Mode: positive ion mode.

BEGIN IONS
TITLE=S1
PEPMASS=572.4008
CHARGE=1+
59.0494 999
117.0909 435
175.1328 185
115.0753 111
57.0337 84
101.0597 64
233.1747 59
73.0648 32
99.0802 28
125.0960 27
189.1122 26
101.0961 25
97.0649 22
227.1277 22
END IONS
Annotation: Tentative composition C27H58NO11+. tR 342 s.
Peak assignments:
  57.0337 = C3H5O+
  59.0494 = C3H7O+
  101.0597 = C5H9O2+
  115.0753 = C6H11O2+
  117.0909 = C6H13O2+
  175.1328 = C9H19O3+
  233.1747 = C12H25O4+

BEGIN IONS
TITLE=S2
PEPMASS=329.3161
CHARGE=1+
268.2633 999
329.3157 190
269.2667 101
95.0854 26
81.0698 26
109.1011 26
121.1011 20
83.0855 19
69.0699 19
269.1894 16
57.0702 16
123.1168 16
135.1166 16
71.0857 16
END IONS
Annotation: [M+H]+ of C19H40N2O2; probably N,N-dimethyl-3-(tetradecanoylamino)propan-1-amine oxide, CCCCCCCCCCCCCC(=O)NCCC[N+](C)(C)[O-] or a near isomer. Class: Fatty Acyls. tR 352 s.
Candidates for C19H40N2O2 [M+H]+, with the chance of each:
  N,N-dimethyl-3-(tetradecanoylamino)propan-1-amine oxide, CCCCCCCCCCCCCC(=O)NCCC[N+](C)(C)[O-]: 71%
  none of these: 29%
Peak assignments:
  268.2633 = C17H34NO+
  329.3157 = precursor

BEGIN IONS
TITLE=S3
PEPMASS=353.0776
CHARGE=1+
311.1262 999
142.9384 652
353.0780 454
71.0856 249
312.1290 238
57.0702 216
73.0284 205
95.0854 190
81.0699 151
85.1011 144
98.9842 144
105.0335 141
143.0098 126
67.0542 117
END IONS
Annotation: Likely formula C18H18O5 ([M+K]+, ion C18H18KO5+). This scan alone may not settle the call. tR 358 s.
Peak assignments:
  57.0702 = C4H9+
  67.0542 = C5H7+
  71.0856 = C5H11+
  73.0284 = C3H5O2+
  81.0699 = C6H9+
  85.1011 = C6H13+
  95.0854 = C7H11+
  98.9842 = C2H4KO2+
  105.0335 = C7H5O+
  142.9384 = C2KO5+
  143.0098 = C4H8KO3+
  353.0780 = precursor

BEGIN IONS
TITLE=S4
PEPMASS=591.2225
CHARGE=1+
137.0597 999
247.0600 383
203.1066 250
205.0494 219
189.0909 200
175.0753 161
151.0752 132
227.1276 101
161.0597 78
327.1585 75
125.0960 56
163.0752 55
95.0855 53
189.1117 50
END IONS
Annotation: Ranked ion formulas (unconfirmed): C33H35O10+, score 0.81. The first would be C33H34O10 as [M+H]+. If C33H35O10+: main product ions: 327.1585 C20H23O4+, 247.0600 C13H11O5+, 227.1276 C12H19O4+, 205.0494 C11H9O4+, 203.1066 C13H15O2+, 189.1117 C9H17O4+, 189.0909 C12H13O2+, 175.0753 C11H11O2+, 163.0752 C10H11O2+, 161.0597 C10H9O2+, 151.0752 C9H11O2+, 137.0597 C8H9O2+, 125.0960 C8H13O+, 95.0855 C7H11+. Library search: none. tR 347 s.

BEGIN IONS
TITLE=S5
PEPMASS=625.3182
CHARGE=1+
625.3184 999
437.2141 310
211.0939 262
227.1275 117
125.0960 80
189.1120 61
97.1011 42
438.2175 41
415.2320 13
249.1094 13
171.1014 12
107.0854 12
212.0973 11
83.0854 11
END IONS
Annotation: Tentative composition C30H50NaO12+. tR 346 s.
Peak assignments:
  97.1011 = C7H13+
  125.0960 = C8H13O+
  189.1120 = C9H17O4+
  211.0939 = C9H16NaO4+
  227.1275 = C12H19O4+
  249.1094 = C12H18NaO4+
  415.2320 = C21H35O8+
  437.2141 = C21H34NaO8+
  625.3184 = precursor

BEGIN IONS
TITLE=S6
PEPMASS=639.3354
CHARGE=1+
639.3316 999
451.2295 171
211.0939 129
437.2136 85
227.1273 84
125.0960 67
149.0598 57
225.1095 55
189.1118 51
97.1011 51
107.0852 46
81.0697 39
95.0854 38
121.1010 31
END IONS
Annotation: Tentative composition C31H52NaO12+. tR 360 s.
Peak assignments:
  81.0697 = C6H9+
  95.0854 = C7H11+
  97.1011 = C7H13+
  107.0852 = C8H11+
  121.1010 = C9H13+
  125.0960 = C8H13O+
  149.0598 = C9H9O2+
  189.1118 = C9H17O4+
  211.0939 = C9H16NaO4+
  225.1095 = C10H18NaO4+
  227.1273 = C12H19O4+
  437.2136 = C21H34NaO8+
  451.2295 = C22H36NaO8+
  639.3316 = precursor

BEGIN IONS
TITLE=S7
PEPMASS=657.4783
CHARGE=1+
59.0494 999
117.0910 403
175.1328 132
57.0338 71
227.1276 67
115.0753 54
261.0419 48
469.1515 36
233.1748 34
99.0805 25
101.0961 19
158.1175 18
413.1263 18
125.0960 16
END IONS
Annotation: [M+H]+ of C33H68O12, probably PPG (11), CC(O)COC(C)COC(C)COC(C)COC(C)COC(C)COC(C)COC(C)COC(C)COC(C)COC(C)CO. Class: Organooxygen compounds. tR 349 s.
Candidates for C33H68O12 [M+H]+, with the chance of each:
  PPG (11), CC(O)COC(C)COC(C)COC(C)COC(C)COC(C)COC(C)COC(C)COC(C)COC(C)COC(C)CO: 74%
  none of these: 26%
Peak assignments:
  57.0338 = C3H5O+
  59.0494 = C3H7O+
  115.0753 = C6H11O2+
  117.0910 = C6H13O2+
  175.1328 = C9H19O3+
  227.1276 = C12H19O4+

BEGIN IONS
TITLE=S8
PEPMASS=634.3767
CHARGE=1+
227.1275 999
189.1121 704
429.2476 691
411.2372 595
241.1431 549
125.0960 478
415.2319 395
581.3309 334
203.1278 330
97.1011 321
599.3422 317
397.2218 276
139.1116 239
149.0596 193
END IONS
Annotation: Tentative composition C31H56NO12+. tR 359 s.
Peak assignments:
  97.1011 = C7H13+
  125.0960 = C8H13O+
  139.1116 = C9H15O+
  149.0596 = C9H9O2+
  189.1121 = C9H17O4+
  203.1278 = C10H19O4+
  227.1275 = C12H19O4+
  241.1431 = C13H21O4+
  397.2218 = C21H33O7+
  411.2372 = C22H35O7+
  415.2319 = C21H35O8+
  429.2476 = C22H37O8+
  581.3309 = C31H49O10+
  599.3422 = C31H51O11+

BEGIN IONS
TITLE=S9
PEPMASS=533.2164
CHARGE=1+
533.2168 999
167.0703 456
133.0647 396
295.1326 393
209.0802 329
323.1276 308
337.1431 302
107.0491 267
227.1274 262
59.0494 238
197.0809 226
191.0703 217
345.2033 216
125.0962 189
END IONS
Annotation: By mass alone: 167.0703 C9H11O3+, 125.0962 C8H13O+, 107.0491 C7H7O+, 59.0494 C3H7O+. Formula: undetermined. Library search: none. tR 342 s.

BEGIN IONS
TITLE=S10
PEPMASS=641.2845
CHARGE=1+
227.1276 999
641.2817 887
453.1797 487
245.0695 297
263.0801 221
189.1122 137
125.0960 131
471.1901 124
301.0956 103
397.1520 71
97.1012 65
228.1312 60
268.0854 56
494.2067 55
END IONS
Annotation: By mass alone: 125.0960 C8H13O+, 97.1012 C7H13+. Ranked ion formulas (unconfirmed): C29H45N4O10S+, score 0.10. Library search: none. tR 348 s.

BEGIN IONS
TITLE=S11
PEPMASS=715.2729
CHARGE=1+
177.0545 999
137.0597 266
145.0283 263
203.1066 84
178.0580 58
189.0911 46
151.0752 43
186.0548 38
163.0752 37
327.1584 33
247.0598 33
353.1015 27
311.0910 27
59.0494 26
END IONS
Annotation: Tentative composition C40H43O12+. Class: Dibenzylbutane lignans. tR 347 s.
Peak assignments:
  137.0597 = C8H9O2+
  145.0283 = C9H5O2+
  151.0752 = C9H11O2+
  177.0545 = C10H9O3+
  189.0911 = C12H13O2+
  203.1066 = C13H15O2+

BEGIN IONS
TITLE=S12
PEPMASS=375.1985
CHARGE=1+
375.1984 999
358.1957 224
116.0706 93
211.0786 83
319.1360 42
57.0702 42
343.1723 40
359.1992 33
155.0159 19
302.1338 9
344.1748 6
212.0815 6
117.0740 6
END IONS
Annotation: Likely formula C22H30O3S ([M+H]+, ion C22H31O3S+). Class: Benzene and substituted derivatives. tR 350 s.
Candidates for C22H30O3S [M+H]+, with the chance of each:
  Cc1cc(O)c(C(C)(C)C)cc1S(=O)c1cc(C(C)(C)C)c(O)cc1C: 36%
  Cc1cc(S(=O)c2cc(C)c(O)c(C(C)(C)C)c2)cc(C(C)(C)C)c1O: 18%
  none of these: 46%
Peak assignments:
  57.0702 = C4H9+
  155.0159 = C7H7O2S+
  211.0786 = C11H15O2S+
  319.1360 = C18H23O3S+
  343.1723 = C21H27O2S+
  358.1957 = C22H30O2S+•
  375.1984 = precursor

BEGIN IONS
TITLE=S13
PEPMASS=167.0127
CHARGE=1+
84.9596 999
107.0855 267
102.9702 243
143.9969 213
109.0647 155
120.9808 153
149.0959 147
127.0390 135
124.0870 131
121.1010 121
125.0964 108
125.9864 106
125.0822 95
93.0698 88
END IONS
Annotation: Reads as calcium adduct ion (CaC5H7N2O2+). tR 345 s.

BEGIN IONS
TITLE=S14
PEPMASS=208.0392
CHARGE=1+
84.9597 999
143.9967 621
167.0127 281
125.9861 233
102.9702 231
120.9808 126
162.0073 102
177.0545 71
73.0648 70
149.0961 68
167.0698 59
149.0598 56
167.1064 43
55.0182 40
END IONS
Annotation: Reads as calcium adduct ion (CaC7H10N3O2+). This scan alone may not settle the call. tR 345 s.

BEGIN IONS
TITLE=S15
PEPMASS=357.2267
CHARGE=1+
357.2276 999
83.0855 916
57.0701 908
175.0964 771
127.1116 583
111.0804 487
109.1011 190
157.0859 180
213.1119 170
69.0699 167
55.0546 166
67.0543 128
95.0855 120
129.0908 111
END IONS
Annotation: Tentative composition C19H33O6+. tR 352 s.
Peak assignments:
  55.0546 = C4H7+
  57.0701 = C4H9+
  67.0543 = C5H7+
  69.0699 = C5H9+
  83.0855 = C6H11+
  95.0855 = C7H11+
  109.1011 = C8H13+
  111.0804 = C7H11O+
  127.1116 = C8H15O+
  129.0908 = C7H13O2+
  157.0859 = C8H13O3+
  175.0964 = C8H15O4+
  213.1119 = C11H17O4+
  357.2276 = precursor

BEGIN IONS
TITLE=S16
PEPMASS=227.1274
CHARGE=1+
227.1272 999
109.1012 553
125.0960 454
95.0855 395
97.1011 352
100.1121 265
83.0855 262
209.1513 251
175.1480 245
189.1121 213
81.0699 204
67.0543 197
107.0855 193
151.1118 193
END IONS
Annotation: Likely formula C12H18O4 ([M+H]+, ion C12H19O4+). tR 349 s.
Peak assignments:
  67.0543 = C5H7+
  81.0699 = C6H9+
  83.0855 = C6H11+
  95.0855 = C7H11+
  97.1011 = C7H13+
  107.0855 = C8H11+
  109.1012 = C8H13+
  125.0960 = C8H13O+
  151.1118 = C10H15O+
  189.1121 = C9H17O4+
  227.1272 = precursor

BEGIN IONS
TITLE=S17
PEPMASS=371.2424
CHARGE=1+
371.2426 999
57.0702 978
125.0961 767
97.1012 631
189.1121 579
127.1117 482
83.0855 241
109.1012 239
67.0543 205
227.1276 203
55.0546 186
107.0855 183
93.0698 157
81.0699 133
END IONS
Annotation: Tentative composition C20H35O6+. tR 361 s.
Peak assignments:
  55.0546 = C4H7+
  57.0702 = C4H9+
  67.0543 = C5H7+
  81.0699 = C6H9+
  83.0855 = C6H11+
  93.0698 = C7H9+
  97.1012 = C7H13+
  107.0855 = C8H11+
  109.1012 = C8H13+
  125.0961 = C8H13O+
  127.1117 = C8H15O+
  189.1121 = C9H17O4+
  227.1276 = C12H19O4+
  371.2426 = precursor

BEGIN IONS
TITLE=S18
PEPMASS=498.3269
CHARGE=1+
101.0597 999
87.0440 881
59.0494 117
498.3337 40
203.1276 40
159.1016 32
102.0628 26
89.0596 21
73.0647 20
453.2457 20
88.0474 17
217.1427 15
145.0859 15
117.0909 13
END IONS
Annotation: Likely formula C23H44O10 ([M+NH4]+, ion C23H48NO10+). tR 355 s.
Candidates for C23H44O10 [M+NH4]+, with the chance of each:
  CC(COC(C)COC(C)COC(C)COC(C)COC(C)COC(C)COC=O)OC=O (in silico): 17%
  none of these: 83%
Peak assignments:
  59.0494 = C3H7O+
  87.0440 = C4H7O2+
  101.0597 = C5H9O2+

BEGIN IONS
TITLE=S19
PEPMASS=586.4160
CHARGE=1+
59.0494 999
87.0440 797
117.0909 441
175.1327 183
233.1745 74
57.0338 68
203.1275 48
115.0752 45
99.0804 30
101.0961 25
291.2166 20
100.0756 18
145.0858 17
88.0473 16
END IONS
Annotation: Likely formula C28H56O11 ([M+NH4]+, ion C28H60NO11+). Class: Organooxygen compounds. tR 353 s.
Peak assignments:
  57.0338 = C3H5O+
  59.0494 = C3H7O+
  87.0440 = C4H7O2+
  115.0752 = C6H11O2+
  117.0909 = C6H13O2+
  175.1327 = C9H19O3+
  203.1275 = C10H19O4+
  233.1745 = C12H25O4+

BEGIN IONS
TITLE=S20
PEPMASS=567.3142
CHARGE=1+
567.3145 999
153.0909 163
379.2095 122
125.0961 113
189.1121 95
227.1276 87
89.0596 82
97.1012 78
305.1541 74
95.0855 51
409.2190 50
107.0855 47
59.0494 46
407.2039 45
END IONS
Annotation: Likely formula C28H48O10 ([M+Na]+, ion C28H48NaO10+). This ion alone may not settle the call. tR 351 s.
Peak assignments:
  59.0494 = C3H7O+
  89.0596 = C4H9O2+
  95.0855 = C7H11+
  97.1012 = C7H13+
  107.0855 = C8H11+
  125.0961 = C8H13O+
  153.0909 = C9H13O2+
  189.1121 = C9H17O4+
  227.1276 = C12H19O4+
  305.1541 = C21H21O2+
  379.2095 = C19H32NaO6+
  407.2039 = C20H32NaO7+
  409.2190 = C20H34NaO7+
  567.3145 = precursor

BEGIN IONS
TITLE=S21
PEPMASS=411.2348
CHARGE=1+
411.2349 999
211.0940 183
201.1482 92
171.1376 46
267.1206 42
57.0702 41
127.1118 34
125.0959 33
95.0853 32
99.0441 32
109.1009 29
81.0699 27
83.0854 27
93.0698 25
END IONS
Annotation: Tentative composition C20H36NaO7+. tR 362 s.
Peak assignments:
  57.0702 = C4H9+
  81.0699 = C6H9+
  83.0854 = C6H11+
  93.0698 = C7H9+
  95.0853 = C7H11+
  99.0441 = C5H7O2+
  109.1009 = C8H13+
  125.0959 = C8H13O+
  127.1118 = C8H15O+
  171.1376 = C10H19O2+
  201.1482 = C11H21O3+
  211.0940 = C9H16NaO4+
  267.1206 = C12H20NaO5+
  411.2349 = precursor

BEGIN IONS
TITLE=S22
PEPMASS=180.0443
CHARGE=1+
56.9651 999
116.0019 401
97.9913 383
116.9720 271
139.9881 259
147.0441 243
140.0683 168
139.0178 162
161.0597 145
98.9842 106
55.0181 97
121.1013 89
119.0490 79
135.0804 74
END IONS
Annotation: By mass alone: 55.0181 C3H3O+. Formula: undetermined. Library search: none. tR 347 s.

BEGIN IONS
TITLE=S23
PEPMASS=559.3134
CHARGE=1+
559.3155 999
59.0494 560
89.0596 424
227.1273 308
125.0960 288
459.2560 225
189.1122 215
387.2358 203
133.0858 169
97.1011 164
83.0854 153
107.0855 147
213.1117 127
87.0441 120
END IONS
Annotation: By mass alone: 133.0858 C6H13O3+, 125.0960 C8H13O+, 107.0855 C8H11+, 97.1011 C7H13+, 89.0596 C4H9O2+, 87.0441 C4H7O2+, 83.0854 C6H11+, 59.0494 C3H7O+. Possible markers: 133.0858 (polyethylene glycol unit), 89.0596 (polyethylene glycol unit). Formula: undetermined. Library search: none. tR 346 s.

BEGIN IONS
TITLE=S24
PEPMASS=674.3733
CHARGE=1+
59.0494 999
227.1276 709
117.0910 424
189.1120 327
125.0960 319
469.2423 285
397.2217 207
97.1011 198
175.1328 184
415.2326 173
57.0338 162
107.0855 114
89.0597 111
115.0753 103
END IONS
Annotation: Tentative composition C33H56NO13+. This ion alone may not settle the call. tR 357 s.
Peak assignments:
  57.0338 = C3H5O+
  59.0494 = C3H7O+
  89.0597 = C4H9O2+
  97.1011 = C7H13+
  107.0855 = C8H11+
  115.0753 = C6H11O2+
  117.0910 = C6H13O2+
  125.0960 = C8H13O+
  175.1328 = C9H19O3+
  189.1120 = C9H17O4+
  227.1276 = C12H19O4+
  397.2217 = C21H33O7+
  415.2326 = C21H35O8+
  469.2423 = C24H37O9+

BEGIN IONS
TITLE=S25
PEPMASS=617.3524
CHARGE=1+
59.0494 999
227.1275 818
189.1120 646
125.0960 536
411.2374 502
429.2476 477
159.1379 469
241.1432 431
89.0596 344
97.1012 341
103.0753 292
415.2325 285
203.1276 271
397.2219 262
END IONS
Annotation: Tentative composition C31H53O12+. tR 359 s.
Peak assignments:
  59.0494 = C3H7O+
  89.0596 = C4H9O2+
  97.1012 = C7H13+
  103.0753 = C5H11O2+
  125.0960 = C8H13O+
  159.1379 = C9H19O2+
  189.1120 = C9H17O4+
  203.1276 = C10H19O4+
  227.1275 = C12H19O4+
  241.1432 = C13H21O4+
  397.2219 = C21H33O7+
  411.2374 = C22H35O7+
  415.2325 = C21H35O8+
  429.2476 = C22H37O8+

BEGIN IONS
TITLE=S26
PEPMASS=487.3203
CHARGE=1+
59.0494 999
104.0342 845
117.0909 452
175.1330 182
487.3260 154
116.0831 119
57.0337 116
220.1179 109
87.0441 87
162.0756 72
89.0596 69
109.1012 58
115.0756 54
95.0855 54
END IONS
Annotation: Ranked ion formulas (unconfirmed): C25H47N2O5S+, score 0.69. The first would be C25H43NO5S as [M+NH4]+. If C25H47N2O5S+: main product ions: 220.1179 C9H18NO5+, 175.1330 C9H19O3+, 162.0756 C6H12NO4+, 117.0909 C6H13O2+, 115.0756 C6H11O2+, 109.1012 C8H13+, 104.0342 C3H6NO3+, 95.0855 C7H11+, 87.0441 C4H7O2+, 59.0494 C3H7O+, 57.0337 C3H5O+. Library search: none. tR 352 s.

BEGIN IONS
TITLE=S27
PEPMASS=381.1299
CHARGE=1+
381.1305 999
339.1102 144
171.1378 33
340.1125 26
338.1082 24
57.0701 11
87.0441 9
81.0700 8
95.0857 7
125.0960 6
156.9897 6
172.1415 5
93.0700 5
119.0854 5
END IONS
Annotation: Tentative composition C20H22NaO6+. This ion alone may not settle the call. tR 361 s.

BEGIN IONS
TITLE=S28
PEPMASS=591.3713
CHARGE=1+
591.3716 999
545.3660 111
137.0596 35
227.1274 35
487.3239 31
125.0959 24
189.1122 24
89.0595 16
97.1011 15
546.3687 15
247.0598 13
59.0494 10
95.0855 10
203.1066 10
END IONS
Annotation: Likely formula C28H56O11 ([M+Na]+, ion C28H56NaO11+). This ion alone may not settle the call. tR 353 s.
Peak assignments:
  59.0494 = C3H7O+
  89.0595 = C4H9O2+
  95.0855 = C7H11+
  97.1011 = C7H13+
  125.0959 = C8H13O+
  137.0596 = C8H9O2+
  189.1122 = C9H17O4+
  203.1066 = C13H15O2+
  227.1274 = C12H19O4+
  487.3239 = C24H48NaO8+
  545.3660 = C27H54NaO9+
  591.3716 = precursor

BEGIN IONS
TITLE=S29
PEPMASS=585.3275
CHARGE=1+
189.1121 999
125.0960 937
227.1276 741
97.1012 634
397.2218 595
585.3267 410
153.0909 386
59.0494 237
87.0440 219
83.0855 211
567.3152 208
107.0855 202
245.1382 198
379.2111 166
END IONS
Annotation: Tentative composition C30H49O11+. tR 349 s.
Peak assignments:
  59.0494 = C3H7O+
  83.0855 = C6H11+
  87.0440 = C4H7O2+
  97.1012 = C7H13+
  107.0855 = C8H11+
  125.0960 = C8H13O+
  153.0909 = C9H13O2+
  189.1121 = C9H17O4+
  227.1276 = C12H19O4+
  245.1382 = C12H21O5+
  379.2111 = C21H31O6+
  397.2218 = C21H33O7+
  567.3152 = C30H47O10+
  585.3267 = precursor

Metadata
Source given for the study: built environment
Instrument: Q Exactive
Method: C18 positive ESI Q Exactive Plus
Surface location: 2nd floor west lounge
Setting: research building
Extract: 50% ethanol
Material: whiteboard surface swab
Project: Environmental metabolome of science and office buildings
